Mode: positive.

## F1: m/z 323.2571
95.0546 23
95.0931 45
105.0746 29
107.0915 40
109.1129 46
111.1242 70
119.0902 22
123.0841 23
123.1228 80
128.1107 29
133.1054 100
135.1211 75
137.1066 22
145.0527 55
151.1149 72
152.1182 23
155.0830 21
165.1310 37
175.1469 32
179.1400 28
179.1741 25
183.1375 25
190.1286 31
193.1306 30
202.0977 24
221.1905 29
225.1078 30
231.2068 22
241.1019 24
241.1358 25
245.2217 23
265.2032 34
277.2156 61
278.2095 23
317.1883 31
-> Best ion formula, uncertain: C20H35O3+. Some main peaks are unassigned, so the spectrum may be mixed. Eluted at 7.4 min.

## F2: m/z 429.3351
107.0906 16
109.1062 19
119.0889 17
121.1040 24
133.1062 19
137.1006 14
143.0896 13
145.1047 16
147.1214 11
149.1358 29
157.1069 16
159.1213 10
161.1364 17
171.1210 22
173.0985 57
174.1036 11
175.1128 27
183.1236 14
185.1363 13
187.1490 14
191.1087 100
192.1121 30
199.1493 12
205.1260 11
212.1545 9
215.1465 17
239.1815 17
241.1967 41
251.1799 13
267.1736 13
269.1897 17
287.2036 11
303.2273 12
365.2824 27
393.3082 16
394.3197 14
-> Best ion formula, uncertain: C28H45O3+. This ion alone may not settle the call. Some main peaks are unassigned, so the spectrum may be mixed. Eluted at 7.5 min.

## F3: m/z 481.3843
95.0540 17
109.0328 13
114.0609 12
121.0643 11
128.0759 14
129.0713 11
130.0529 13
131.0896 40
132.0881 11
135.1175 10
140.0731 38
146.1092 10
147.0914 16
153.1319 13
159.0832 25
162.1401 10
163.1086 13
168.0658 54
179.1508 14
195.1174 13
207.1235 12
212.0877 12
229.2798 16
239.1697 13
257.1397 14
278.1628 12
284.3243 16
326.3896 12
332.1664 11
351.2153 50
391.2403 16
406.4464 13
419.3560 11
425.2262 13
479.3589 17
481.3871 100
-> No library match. No formula scored well. By mass alone: 135.1175 C10H15+, 129.0713 C10H9+. Eluted at 7.9 min.

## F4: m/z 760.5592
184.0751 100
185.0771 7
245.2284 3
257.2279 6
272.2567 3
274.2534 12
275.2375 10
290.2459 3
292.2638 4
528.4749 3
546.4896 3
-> Best ion formula, uncertain: C40H79N3O8P+. Eluted at 8.0 min.
Candidates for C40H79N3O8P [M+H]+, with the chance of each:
- CCCCCCCCCCCCCCCC(=O)OCC(COP(=O)(O)OCC[N+](C)(C)C)OC(=O)CCCCCCCCCCC1(CCCC)N=N1, p=13%
- CCCCCCCCCCCCCC(=O)OCC(COP(=O)(O)OCC[N+](C)(C)C)OC(=O)CCCCC1(CCCCCCCCCCCC)N=N1, p=6%
- CCCCCCCCCCCCCCCC(=O)OCC(COP(=O)(O)OCC[N+](C)(C)C)OC(=O)CCCCC1(CCCCCCCCCC)N=N1, p=5%
- CCCCCCCCCCCCCC(=O)OCC(COP(=O)(O)OCC[N+](C)(C)C)OC(=O)CCCCCCCCCCCCC1(CCCC)N=N1, p=5%
- none of these, p=71%
Peak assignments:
- 292.2638 = C19H34NO+
- 275.2375 = C19H31O+
- 274.2534 = C19H32N+
- 257.2279 = C19H29+
- 184.0751 = C5H15NO4P+

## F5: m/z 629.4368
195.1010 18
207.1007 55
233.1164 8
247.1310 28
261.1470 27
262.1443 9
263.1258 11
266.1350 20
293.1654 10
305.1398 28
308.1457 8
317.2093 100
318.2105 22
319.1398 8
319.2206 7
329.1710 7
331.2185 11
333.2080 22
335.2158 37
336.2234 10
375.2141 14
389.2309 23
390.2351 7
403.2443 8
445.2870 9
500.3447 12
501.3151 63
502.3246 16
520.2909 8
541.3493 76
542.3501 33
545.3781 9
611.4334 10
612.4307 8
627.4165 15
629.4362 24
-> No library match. No formula scored well. Precursor loses H2O to 611.4334. Eluted at 8.1 min.

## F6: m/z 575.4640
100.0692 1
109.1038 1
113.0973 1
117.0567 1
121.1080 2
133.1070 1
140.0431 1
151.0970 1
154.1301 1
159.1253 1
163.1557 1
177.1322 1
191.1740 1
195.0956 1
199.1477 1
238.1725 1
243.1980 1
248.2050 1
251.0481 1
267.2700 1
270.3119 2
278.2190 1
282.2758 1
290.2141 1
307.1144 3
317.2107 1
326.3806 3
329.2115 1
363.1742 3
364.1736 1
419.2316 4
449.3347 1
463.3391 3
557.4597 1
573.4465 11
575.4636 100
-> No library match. No formula scored well. By mass alone: 163.1557 C6H19N4O+, 113.0973 C7H13O+. Eluted at 9.0 min.

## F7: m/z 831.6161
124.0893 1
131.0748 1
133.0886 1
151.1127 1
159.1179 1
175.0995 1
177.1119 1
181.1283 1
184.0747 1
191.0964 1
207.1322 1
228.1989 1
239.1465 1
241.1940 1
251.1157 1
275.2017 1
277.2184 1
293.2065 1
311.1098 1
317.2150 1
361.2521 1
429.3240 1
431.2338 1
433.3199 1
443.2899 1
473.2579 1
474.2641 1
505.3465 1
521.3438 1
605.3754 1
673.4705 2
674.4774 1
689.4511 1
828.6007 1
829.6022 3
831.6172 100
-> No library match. No formula scored well. By mass alone: 159.1179 C12H15+. Eluted at 9.1 min.

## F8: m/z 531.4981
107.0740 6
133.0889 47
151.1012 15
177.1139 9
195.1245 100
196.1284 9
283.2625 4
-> Best ion formula, uncertain: C32H67O5+. This ion alone may not settle the call. Eluted at 9.7 min.
Peak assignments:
- 195.1245 = C8H19O5+

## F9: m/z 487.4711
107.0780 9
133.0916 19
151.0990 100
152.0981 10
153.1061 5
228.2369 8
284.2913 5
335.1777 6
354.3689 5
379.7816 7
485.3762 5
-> Best ion formula, uncertain: C30H63O4+. Some main peaks are unassigned, so the spectrum may be mixed. Eluted at 9.8 min.

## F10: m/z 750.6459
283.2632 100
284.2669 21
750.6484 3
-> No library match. Formula candidates: C42H88NO9+ (score 0.13, explains 73%). Eluted at 10.2 min.

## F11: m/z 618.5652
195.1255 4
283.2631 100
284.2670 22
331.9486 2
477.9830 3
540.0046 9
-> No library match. Formula candidates: C36H76NO6+ (score 0.18, explains 36%). Eluted at 10.5 min.

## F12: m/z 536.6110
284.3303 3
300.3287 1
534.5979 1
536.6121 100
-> Likely formula C37H78N ([M]+, ion C37H78N+). Eluted at 10.8 min.

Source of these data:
Organism or sample type: Trachymyrmex septentrionalis
Acquired on: impact
Study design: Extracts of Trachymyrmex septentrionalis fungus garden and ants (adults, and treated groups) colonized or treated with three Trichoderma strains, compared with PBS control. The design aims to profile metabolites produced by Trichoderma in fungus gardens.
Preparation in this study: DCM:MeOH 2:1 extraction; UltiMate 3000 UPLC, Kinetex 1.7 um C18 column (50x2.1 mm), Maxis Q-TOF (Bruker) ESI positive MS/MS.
Treatment: Trichoderma sp. JKS1921
Extract: dichloromethane-methanol 2:1
Dataset: Trachymyrmex septentrionalis fungus garden colonized with Trichoderma sp JKS1879 JKS1921 and JKS1884
Tags: Fungus garden, Trichoderma
MassIVE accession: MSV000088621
